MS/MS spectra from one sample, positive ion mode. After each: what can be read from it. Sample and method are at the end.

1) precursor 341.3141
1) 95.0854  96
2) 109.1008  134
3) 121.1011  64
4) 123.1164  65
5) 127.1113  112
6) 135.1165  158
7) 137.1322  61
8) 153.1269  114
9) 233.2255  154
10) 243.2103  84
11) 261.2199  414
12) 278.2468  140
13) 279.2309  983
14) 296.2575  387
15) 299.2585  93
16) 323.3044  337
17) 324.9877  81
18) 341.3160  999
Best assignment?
Best ion formula, uncertain: C20H41N2O2+. This spectrum alone may not be enough to confirm it. It comes off at 14.7 min.
Fragment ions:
341.3160 C20H41N2O2+ precursor
323.3044 C20H39N2O+ (H2O lost)
296.2575 C18H34NO2+ (C2H7N lost)
278.2468 C18H32NO+ (C2H9NO lost)
233.2255 C17H29+ (C3H12N2O2 lost)
153.1269 C10H17O+ (C10H24N2O lost)
137.1322 C10H17+
135.1165 C10H15+
127.1113 C8H15O+
123.1164 C9H15+
121.1011 C9H13+
109.1008 C8H13+
95.0854 C7H11+

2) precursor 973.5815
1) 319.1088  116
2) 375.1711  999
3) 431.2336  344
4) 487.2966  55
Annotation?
Best ion formula, uncertain: C58H87O8P2+. It comes off at 15.2 min.
Possible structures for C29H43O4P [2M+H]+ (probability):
CC(C)(C)c1cc2c(c(C(C)(C)C)c1)OP(=O)(O)Oc1c(cc(C(C)(C)C)cc1C(C)(C)C)C2, p=30%
other, p=70%
Fragment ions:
487.2966 C29H44O4P+
375.1711 C21H28O4P+
319.1088 C17H20O4P+

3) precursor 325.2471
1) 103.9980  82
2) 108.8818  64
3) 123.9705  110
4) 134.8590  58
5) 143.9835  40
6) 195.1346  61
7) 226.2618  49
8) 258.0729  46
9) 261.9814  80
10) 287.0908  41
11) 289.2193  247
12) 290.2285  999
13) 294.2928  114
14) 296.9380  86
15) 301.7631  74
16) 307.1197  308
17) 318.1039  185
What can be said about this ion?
Best ion formula, uncertain: C18H33N2O3+. A better scan would help confirm this. Some main peaks are unassigned, so the spectrum may be mixed. It comes off at 14.1 min.

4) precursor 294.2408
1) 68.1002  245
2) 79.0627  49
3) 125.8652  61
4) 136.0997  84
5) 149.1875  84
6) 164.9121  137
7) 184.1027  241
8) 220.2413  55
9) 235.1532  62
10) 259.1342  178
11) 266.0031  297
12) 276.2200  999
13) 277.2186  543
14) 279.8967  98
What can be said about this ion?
Best ion formula, uncertain: C18H32NO2+. A better scan would help confirm this. Some main peaks are unassigned, so the spectrum may be mixed. It comes off at 15.1 min.

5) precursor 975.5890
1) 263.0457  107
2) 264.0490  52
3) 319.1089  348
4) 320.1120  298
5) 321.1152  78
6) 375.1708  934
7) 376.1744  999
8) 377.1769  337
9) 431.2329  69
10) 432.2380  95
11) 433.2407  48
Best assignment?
Best ion formula, uncertain: C58H87O8P2+. What was isolated is the M+2 isotope of that ion. It comes off at 15.2 min.

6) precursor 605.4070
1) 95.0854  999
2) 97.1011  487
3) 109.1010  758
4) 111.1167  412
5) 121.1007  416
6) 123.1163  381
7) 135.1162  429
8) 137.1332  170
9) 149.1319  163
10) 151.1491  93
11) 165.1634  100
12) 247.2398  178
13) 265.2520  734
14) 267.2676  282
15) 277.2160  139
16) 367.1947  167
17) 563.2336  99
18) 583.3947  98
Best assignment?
Low-mass fragments fit 165.1634 C12H21+, 149.1319 C11H17+, 135.1162 C10H15+, 123.1163 C9H15+, 121.1007 C9H13+, 111.1167 C8H15+, 109.1010 C8H13+, 97.1011 C7H13+, 95.0854 C7H11+. Formula candidates: C41H53N2O2+ (score 0.10, explains 76%). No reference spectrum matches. It comes off at 13.8 min.

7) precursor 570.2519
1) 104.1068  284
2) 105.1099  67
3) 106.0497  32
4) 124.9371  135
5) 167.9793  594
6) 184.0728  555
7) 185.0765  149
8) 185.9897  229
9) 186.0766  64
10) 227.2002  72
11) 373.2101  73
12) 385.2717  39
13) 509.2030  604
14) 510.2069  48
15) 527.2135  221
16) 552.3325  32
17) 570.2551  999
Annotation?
Low-mass fragments fit 106.0497 C3H8NO3+, 104.1068 C5H14NO+. No formula scored well. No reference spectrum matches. It comes off at 15.0 min.

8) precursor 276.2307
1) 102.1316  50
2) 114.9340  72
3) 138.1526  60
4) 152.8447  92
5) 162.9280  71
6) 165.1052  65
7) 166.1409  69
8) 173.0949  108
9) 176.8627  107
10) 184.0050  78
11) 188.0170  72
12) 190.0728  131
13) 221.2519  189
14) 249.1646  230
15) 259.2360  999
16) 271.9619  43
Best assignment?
Composition C18H30NO+; not identified further. A better scan would help confirm this. Some main peaks are unassigned, so the spectrum may be mixed. It comes off at 14.3 min.

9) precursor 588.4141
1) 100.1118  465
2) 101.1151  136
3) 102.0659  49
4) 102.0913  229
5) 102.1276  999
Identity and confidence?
Low-mass fragments fit 102.1276 C6H16N+, 102.0913 C5H12NO+, 100.1118 C6H14N+. Formula candidates: C37H54N3O3+ (score 0.10, explains 71%). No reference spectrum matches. It comes off at 13.6 min.

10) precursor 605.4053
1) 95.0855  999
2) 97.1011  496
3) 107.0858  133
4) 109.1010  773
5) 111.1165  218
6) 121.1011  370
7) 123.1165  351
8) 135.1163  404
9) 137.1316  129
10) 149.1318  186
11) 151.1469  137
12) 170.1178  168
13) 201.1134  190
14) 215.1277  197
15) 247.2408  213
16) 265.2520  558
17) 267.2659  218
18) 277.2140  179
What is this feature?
Low-mass fragments fit 170.1178 C9H16NO2+, 149.1318 C11H17+, 135.1163 C10H15+, 123.1165 C9H15+, 121.1011 C9H13+, 111.1165 C8H15+, 109.1010 C8H13+, 107.0858 C8H11+, 97.1011 C7H13+, 95.0855 C7H11+. No formula scored well. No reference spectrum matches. It comes off at 15.1 min.

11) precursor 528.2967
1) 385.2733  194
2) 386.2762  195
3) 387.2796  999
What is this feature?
Best ion formula, uncertain: C27H45NO7P+. What was isolated is the M+2 isotope of that ion. It comes off at 14.5 min.

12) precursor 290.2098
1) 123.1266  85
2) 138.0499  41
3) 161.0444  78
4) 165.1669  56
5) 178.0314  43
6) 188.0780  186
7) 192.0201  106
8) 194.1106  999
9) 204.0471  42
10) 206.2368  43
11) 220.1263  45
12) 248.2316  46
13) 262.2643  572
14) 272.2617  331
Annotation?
Best ion formula, uncertain: C18H28NO2+. Some main peaks are unassigned, so the spectrum may be mixed. It comes off at 13.9 min.

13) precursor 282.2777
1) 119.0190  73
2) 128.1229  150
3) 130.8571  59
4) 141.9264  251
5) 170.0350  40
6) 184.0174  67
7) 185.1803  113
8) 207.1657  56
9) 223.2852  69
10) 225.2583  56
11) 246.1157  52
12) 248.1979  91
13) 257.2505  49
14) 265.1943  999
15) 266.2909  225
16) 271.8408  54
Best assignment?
Best ion formula, uncertain: C18H36NO+. Some main peaks are unassigned, so the spectrum may be mixed. It comes off at 14.6 min.

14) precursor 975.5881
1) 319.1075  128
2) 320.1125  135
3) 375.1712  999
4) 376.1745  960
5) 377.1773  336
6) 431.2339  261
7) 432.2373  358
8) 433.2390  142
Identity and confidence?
Best ion formula, uncertain: C58H87O8P2+. What was isolated is the M+2 isotope of that ion. It comes off at 13.6 min.

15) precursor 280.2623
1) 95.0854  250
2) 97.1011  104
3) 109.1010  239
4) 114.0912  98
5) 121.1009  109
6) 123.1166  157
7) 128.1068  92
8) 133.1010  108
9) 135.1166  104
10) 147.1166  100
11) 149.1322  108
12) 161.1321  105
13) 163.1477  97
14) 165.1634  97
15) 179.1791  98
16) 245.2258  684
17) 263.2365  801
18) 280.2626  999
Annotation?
C18H34NO+; most likely C18H33NO as [M+H]+. No structure assigned. Class: Fatty Acyls. It comes off at 14.3 min.
Fragment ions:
280.2626 C18H34NO+ precursor
263.2365 C18H31O+ (NH3 lost)
245.2258 C18H29+ (H2O + NH3 lost)
179.1791 C13H23+ (C5H11NO lost)
165.1634 C12H21+ (C6H13NO lost)
163.1477 C12H19+ (C6H15NO lost)
149.1322 C11H17+ (C7H17NO lost)
147.1166 C11H15+ (C7H19NO lost)
135.1166 C10H15+ (C8H19NO lost)
133.1010 C10H13+ (C8H21NO lost)
128.1068 C7H14NO+ (C11H20 lost)
123.1166 C9H15+ (C9H19NO lost)
121.1009 C9H13+ (C9H21NO lost)
114.0912 C6H12NO+ (C12H22 lost)
109.1010 C8H13+ (C10H21NO lost)
97.1011 C7H13+ (C11H21NO lost)
95.0854 C7H11+ (C11H23NO lost)

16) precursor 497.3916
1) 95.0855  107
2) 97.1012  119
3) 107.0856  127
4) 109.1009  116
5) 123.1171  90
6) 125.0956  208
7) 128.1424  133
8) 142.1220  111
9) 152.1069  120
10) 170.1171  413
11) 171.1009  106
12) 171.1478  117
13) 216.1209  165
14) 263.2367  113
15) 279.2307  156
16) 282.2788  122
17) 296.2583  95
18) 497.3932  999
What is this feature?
Low-mass fragments fit 152.1069 C9H14NO+, 125.0956 C8H13O+, 123.1171 C9H15+, 109.1009 C8H13+, 107.0856 C8H11+, 97.1012 C7H13+, 95.0855 C7H11+. No formula scored well. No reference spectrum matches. It comes off at 14.9 min.

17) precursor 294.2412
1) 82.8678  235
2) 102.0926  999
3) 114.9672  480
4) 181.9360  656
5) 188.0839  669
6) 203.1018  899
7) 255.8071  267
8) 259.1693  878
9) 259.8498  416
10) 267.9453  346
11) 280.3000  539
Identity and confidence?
Composition C18H32NO2+; not identified further. A better scan would help confirm this. Some main peaks are unassigned, so the spectrum may be mixed. It comes off at 14.0 min.

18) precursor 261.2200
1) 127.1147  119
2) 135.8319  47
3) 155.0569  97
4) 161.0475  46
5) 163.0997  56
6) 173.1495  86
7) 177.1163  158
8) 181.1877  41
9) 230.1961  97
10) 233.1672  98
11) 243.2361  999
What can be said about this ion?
Composition C18H29O+; not identified further. A better scan would help confirm this. Some main peaks are unassigned, so the spectrum may be mixed. It comes off at 14.2 min.

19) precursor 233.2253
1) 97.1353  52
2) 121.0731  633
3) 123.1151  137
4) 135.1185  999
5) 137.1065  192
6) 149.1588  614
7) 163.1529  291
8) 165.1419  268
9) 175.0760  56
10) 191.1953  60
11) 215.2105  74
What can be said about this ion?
Composition C17H29+; not identified further. A better scan would help confirm this. Some main peaks are unassigned, so the spectrum may be mixed. It comes off at 14.0 min.

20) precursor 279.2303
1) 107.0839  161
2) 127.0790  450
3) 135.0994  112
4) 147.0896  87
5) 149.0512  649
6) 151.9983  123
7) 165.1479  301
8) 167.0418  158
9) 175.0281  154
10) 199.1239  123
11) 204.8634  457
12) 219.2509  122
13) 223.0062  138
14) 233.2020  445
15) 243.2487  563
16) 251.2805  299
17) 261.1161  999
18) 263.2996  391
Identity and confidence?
Composition C18H31O2+; not identified further. A better scan would help confirm this. Some main peaks are unassigned, so the spectrum may be mixed. It comes off at 14.8 min.

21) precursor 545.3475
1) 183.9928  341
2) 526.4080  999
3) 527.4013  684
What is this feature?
Best ion formula, uncertain: C31H50N2O4P+. Another ion of the same compound would help confirm this. Some main peaks are unassigned, so the spectrum may be mixed. It comes off at 15.2 min.

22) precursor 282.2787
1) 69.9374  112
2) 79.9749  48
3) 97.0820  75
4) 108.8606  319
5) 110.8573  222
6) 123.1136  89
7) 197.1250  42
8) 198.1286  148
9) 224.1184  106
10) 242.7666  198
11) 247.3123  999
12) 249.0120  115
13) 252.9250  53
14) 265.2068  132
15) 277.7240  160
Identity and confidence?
Composition C18H36NO+; not identified further. A better scan would help confirm this. Some main peaks are unassigned, so the spectrum may be mixed. It comes off at 13.6 min.

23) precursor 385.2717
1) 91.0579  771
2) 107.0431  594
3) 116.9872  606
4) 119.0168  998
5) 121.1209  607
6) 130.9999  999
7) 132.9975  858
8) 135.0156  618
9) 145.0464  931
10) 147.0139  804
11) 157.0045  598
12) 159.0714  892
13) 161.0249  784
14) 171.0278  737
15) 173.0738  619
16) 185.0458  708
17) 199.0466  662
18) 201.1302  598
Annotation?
Composition C25H37O3+; not identified further. A better scan would help confirm this. Some main peaks are unassigned, so the spectrum may be mixed. It comes off at 14.5 min.

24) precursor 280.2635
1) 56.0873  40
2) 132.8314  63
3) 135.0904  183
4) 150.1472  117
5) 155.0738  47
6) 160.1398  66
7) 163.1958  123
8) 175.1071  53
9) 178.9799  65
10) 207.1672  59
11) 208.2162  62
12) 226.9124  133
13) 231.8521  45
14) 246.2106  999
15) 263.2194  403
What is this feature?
Best ion formula, uncertain: C18H34NO+. A better scan would help confirm this. Some main peaks are unassigned, so the spectrum may be mixed. It comes off at 15.3 min.

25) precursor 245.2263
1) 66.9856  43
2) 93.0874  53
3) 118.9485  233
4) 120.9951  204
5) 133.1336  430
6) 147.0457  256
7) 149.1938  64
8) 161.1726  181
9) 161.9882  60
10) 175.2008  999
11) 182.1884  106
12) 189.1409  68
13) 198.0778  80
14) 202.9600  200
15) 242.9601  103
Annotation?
Best ion formula, uncertain: C18H29+. A better scan would help confirm this. Some main peaks are unassigned, so the spectrum may be mixed. It comes off at 15.4 min.

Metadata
Species: Mus musculus
Acquired on: LTQ Orbitrap Velos
Preparation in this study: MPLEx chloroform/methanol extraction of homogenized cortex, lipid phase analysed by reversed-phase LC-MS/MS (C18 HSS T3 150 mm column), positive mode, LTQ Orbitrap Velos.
This injection: method: LC-MS/MS lipidomics, positive mode, C18 150 mm; extract: MPLEx chloroform/methanol, lipid phase; time: 6 days; material: brain cortex; strain: C57BL/6J; treatment: mock (PBS)
Dataset: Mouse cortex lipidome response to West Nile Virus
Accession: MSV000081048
